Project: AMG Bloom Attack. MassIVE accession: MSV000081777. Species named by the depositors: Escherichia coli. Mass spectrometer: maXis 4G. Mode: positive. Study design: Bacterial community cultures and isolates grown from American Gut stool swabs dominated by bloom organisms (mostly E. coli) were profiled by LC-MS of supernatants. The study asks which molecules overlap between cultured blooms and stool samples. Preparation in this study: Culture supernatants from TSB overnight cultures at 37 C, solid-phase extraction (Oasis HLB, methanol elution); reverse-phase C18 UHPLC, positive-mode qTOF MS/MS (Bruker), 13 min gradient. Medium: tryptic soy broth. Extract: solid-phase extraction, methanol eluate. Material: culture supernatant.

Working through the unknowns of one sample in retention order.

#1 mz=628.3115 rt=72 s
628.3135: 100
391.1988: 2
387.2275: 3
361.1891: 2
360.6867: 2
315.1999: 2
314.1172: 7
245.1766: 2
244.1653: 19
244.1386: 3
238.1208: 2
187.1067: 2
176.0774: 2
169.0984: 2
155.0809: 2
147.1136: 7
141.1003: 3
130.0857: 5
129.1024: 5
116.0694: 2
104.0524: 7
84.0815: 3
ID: Ion C27H46N7O8S+, likely [M+H]+ of C27H45N7O8S; structure open. Likely class: Polypeptides. A better scan would help confirm this. Confidence 0.89.
Annotated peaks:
  628.3135 = precursor
  244.1653 = C11H22N3O3+
  244.1386 = C9H18N5O3+
  187.1067 = C8H15N2O3+
  169.0984 = C8H13N2O2+
  155.0809 = C7H11N2O2+
  147.1136 = C6H15N2O2+
  130.0857 = C6H12NO2+
  129.1024 = C6H13N2O+
  116.0694 = C5H10NO2+
  104.0524 = C4H10NS+
  84.0815 = C5H10N+
Candidates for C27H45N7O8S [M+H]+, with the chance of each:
  0.16 CSCCC(NC(=O)C(C)NC(=O)C1CCC(=O)N1)C(=O)NC(C)C(=O)N1CCCC1C(=O)NC(CCCCN)C(=O)O (in silico)
  0.84 none of these

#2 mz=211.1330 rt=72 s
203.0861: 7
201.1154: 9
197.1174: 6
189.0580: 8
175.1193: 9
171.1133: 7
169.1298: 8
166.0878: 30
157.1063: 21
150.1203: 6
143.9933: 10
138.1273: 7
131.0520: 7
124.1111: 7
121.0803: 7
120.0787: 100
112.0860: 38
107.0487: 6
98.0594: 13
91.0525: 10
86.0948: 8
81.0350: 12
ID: Best ion formula, uncertain: C12H19O3+. Confidence 0.63.
Annotated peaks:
  197.1174 = C11H17O3+ (CH2 lost)
  107.0487 = C7H7O+ (C5H12O2 lost)
  91.0525 = C7H7+ (C5H12O3 lost)
  81.0350 = C5H5O+ (C7H14O2 lost)

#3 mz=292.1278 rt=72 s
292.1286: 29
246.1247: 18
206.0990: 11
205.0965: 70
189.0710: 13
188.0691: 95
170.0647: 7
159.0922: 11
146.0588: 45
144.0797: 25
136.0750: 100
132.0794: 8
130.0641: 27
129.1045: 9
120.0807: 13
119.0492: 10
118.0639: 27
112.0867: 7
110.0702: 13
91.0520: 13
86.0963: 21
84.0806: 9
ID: Likely NC(CO)C(=O)NC(Cc1c[nH]c2ccccc12)C(=O)O or a close isomer (C14H17N3O4, [M+H]+). Likely class: Carboxylic acids and derivatives. Confidence 0.72.
Annotated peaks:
  292.1286 = precursor
  246.1247 = C13H16N3O2+ (CH2O2 lost)
  205.0965 = C11H13N2O2+ (C3H5NO2 lost)
  188.0691 = C11H10NO2+ (C3H8N2O2 lost)
  159.0922 = C10H11N2+ (C4H7NO4 lost)
  146.0588 = C9H8NO+ (C5H10N2O3 lost)
  144.0797 = C10H10N+ (C4H8N2O4 lost)
  136.0750 = C8H10NO+ (C6H8N2O3 lost)
  132.0794 = C9H10N+ (C5H8N2O4 lost)
  130.0641 = C9H8N+ (C5H10N2O4 lost)
  120.0807 = C8H10N+ (C6H8N2O4 lost)
  119.0492 = C8H7O+ (C6H11N3O3 lost)
  118.0639 = C8H8N+ (C6H10N2O4 lost)
  112.0867 = C5H10N3+ (C9H8O4 lost)
  110.0702 = C5H8N3+ (C9H10O4 lost)
  86.0963 = C5H12N+
  84.0806 = C5H10N+
Candidates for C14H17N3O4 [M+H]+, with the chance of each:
  0.72 NC(CO)C(=O)NC(Cc1c[nH]c2ccccc12)C(=O)O
  0.04 NC(COC(=O)C(N)Cc1c[nH]c2ccccc12)C(=O)O
  0.24 none of these

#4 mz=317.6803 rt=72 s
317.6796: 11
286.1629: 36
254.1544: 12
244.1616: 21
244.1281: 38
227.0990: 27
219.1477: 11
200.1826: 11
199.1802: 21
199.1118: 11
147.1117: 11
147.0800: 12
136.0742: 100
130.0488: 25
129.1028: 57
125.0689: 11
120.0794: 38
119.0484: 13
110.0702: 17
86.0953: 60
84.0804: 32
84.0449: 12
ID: Small ions: 86.0953 C5H12N+, 84.0804 C5H10N+, 84.0449 C4H6NO+. Commonly read as 86.0953 (leucine or isoleucine immonium), 84.0804 (lysine or pipecolate immonium), though other structures fit. No confident formula. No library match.

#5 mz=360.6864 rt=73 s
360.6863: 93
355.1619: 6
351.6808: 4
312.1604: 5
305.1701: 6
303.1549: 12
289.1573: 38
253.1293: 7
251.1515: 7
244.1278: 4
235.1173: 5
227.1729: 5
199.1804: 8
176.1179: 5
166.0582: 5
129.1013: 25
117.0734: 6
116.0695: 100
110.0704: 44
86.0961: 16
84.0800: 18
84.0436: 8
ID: Small ions: 116.0695 C5H10NO2+, 86.0961 C5H12N+, 84.0800 C5H10N+. Commonly read as 86.0961 (leucine or isoleucine immonium), 84.0800 (lysine or pipecolate immonium), though other structures fit. No confident formula. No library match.

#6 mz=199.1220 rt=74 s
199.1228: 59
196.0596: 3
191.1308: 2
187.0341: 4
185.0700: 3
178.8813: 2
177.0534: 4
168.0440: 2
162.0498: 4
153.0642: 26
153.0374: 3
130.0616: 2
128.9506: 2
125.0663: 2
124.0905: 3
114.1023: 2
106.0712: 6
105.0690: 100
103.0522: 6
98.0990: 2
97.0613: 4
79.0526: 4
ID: Ion C13H15N2+, likely [M+H]+ of C13H14N2; structure open. A better scan would help confirm this. Confidence 0.85.
Annotated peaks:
  199.1228 = precursor
  105.0690 = C8H9+ (C5H6N2 lost)
  79.0526 = C6H7+ (C7H8N2 lost)
Candidates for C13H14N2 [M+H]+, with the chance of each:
  0.11 N-(2-ethylphenyl)-1-(1H-pyrrol-2-yl)methanimine, CCc1ccccc1N=Cc1ccc[nH]1
  0.09 1-[(3-methylphenyl)methyl]pyridin-4-imine, Cc1cccc(Cn2ccc(=N)cc2)c1
  0.09 1-[(2-methylphenyl)methyl]pyridin-4-imine, Cc1ccccc1Cn1ccc(=N)cc1
  0.71 none of these

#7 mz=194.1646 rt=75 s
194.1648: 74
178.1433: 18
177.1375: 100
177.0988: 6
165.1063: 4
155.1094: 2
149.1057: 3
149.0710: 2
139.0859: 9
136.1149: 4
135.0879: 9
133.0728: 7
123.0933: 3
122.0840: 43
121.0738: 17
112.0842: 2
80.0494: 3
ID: Ion C11H20N3+, likely [M+H]+ of C11H19N3; structure open. A better scan would help confirm this. Confidence 0.87.
Annotated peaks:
  194.1648 = precursor
  177.1375 = C11H17N2+ (NH3 lost)

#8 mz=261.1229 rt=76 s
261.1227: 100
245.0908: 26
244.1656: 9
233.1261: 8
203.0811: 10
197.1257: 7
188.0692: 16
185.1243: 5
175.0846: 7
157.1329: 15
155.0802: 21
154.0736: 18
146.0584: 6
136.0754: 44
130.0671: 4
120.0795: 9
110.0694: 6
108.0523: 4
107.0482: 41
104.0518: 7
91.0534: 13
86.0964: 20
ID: Likely cyclo(tyrosyl-prolyl), O=C1NC(Cc2ccc(O)cc2)C(=O)N2CCCC12 or a close isomer (C14H16N2O3, [M+H]+). Likely class: Carboxylic acids and derivatives. Confidence 0.72.
Annotated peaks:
  261.1227 = precursor
  245.0908 = C13H13N2O3+ (CH4 lost)
  233.1261 = C13H17N2O2+ (CO lost)
  203.0811 = C11H11N2O2+ (C3H6O lost)
  188.0692 = C11H10NO2+ (C3H7NO lost)
  175.0846 = C10H11N2O+ (C4H6O2 lost)
  155.0802 = C7H11N2O2+ (C7H6O lost)
  146.0584 = C9H8NO+ (C5H9NO2 lost)
  136.0754 = C8H10NO+ (C6H7NO2 lost)
  120.0795 = C8H10N+ (C6H7NO3 lost)
  107.0482 = C7H7O+ (C7H10N2O2 lost)
  91.0534 = C7H7+ (C7H10N2O3 lost)
  86.0964 = C5H12N+ (C9H5NO3 lost)
Candidates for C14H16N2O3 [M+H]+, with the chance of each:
  0.72 cyclo(tyrosyl-prolyl), O=C1NC(Cc2ccc(O)cc2)C(=O)N2CCCC12
  0.28 none of these
